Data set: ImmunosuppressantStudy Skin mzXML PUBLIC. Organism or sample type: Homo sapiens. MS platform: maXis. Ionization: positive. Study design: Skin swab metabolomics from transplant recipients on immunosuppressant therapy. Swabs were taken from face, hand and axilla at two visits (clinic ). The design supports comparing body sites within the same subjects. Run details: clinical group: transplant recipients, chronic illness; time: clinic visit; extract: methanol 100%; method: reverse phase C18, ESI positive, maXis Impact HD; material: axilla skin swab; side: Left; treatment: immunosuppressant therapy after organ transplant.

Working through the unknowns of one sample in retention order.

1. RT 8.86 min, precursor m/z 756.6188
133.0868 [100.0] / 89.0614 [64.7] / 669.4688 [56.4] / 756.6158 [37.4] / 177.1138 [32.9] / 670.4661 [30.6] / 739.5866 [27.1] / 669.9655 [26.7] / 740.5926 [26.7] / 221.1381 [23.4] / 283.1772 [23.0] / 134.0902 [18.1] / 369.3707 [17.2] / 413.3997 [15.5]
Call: Low-mass fragments fit 133.0868 C6H13O3+. Commonly read as 133.0868 (polyethylene glycol unit), though other structures fit. No formula scored well. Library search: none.

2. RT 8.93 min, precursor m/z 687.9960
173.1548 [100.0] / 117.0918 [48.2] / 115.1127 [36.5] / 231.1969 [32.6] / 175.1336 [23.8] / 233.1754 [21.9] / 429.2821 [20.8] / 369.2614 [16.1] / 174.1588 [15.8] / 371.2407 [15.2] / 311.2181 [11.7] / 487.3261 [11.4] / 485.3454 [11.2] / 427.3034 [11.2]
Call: Low-mass fragments fit 117.0918 C6H13O2+, 115.1127 C7H15O+. No formula scored well. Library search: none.

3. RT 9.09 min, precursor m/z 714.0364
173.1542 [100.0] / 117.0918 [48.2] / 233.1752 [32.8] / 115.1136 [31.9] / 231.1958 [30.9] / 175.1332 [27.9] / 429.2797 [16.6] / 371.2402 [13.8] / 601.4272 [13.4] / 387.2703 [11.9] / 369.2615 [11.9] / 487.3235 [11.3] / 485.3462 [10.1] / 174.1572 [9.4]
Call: Low-mass fragments fit 117.0918 C6H13O2+. No formula scored well. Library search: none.

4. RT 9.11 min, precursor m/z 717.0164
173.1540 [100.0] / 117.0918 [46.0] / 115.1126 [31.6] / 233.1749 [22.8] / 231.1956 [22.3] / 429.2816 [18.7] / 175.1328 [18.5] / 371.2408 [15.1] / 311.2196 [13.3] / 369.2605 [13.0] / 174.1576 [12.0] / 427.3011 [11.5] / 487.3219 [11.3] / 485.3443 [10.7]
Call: Low-mass fragments fit 117.0918 C6H13O2+, 115.1126 C7H15O+. No formula scored well. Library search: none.

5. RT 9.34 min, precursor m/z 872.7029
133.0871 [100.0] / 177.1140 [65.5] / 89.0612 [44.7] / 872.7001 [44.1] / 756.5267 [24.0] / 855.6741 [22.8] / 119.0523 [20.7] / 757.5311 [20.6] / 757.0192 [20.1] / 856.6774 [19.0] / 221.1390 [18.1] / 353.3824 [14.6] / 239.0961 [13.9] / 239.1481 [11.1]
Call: Losses from the precursor: NH3 to 855.6741. No formula scored well. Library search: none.

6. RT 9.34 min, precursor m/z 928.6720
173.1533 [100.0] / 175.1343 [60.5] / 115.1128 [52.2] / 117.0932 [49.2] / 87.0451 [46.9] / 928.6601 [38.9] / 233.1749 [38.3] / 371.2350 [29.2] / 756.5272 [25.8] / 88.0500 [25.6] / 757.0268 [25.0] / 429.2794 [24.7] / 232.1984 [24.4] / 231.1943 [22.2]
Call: Low-mass fragments fit 115.1128 C7H15O+, 87.0451 C4H7O2+. No formula scored well. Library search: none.

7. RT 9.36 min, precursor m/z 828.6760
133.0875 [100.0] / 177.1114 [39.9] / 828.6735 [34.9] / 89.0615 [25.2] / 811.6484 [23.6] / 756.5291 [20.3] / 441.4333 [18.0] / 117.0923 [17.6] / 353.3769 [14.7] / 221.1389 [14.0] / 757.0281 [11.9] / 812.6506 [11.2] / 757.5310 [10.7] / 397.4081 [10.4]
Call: Losses from the precursor: NH3 to 811.6484. No formula scored well. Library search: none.

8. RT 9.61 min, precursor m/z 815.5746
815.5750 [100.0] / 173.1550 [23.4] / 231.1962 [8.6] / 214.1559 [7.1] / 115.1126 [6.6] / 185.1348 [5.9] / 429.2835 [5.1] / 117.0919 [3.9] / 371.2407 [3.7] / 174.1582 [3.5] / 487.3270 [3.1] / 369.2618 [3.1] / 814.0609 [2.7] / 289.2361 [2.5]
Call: Low-mass fragments fit 117.0919 C6H13O2+, 115.1126 C7H15O+. No formula scored well. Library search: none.

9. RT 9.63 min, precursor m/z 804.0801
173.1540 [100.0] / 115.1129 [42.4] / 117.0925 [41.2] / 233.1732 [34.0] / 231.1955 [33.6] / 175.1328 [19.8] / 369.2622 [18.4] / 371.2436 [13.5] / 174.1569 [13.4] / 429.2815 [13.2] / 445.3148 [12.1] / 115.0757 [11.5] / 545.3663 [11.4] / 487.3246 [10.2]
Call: Low-mass fragments fit 115.0757 C6H11O2+. No formula scored well. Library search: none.

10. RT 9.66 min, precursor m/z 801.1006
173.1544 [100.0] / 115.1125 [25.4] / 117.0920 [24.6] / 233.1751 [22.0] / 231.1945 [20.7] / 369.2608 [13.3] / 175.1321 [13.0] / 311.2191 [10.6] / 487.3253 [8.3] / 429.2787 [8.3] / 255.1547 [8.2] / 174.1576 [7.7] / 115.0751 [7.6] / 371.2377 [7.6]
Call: Low-mass fragments fit 117.0920 C6H13O2+, 115.1125 C7H15O+. No formula scored well. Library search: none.

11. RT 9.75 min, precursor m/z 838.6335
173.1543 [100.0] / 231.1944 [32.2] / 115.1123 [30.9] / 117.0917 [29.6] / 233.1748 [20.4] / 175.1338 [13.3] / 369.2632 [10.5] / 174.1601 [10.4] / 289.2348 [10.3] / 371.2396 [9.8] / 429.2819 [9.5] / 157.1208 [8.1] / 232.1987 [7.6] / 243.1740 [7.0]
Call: Low-mass fragments fit 117.0917 C6H13O2+, 115.1123 C7H15O+. No formula scored well. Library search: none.

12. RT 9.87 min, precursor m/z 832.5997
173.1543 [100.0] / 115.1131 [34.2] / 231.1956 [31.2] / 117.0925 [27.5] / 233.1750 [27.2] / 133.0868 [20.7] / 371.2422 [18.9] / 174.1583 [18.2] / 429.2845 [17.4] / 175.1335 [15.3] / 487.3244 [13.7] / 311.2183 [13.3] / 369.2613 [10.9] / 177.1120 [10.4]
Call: Low-mass fragments fit 133.0868 C6H13O3+. Commonly read as 133.0868 (polyethylene glycol unit), though other structures fit. No formula scored well. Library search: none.

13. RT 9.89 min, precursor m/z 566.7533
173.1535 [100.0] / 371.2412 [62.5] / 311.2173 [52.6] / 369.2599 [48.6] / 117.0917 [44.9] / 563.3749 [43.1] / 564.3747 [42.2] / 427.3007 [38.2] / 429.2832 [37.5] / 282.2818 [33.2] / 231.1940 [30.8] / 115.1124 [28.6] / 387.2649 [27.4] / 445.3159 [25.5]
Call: Low-mass fragments fit 117.0917 C6H13O2+, 115.1124 C7H15O+. No formula scored well. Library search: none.

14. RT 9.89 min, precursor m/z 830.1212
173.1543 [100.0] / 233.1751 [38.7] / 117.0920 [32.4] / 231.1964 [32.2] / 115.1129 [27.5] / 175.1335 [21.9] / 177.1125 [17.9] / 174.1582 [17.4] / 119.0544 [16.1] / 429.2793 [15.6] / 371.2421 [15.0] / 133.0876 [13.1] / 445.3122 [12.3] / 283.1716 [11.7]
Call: Low-mass fragments fit 117.0920 C6H13O2+. No formula scored well. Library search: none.
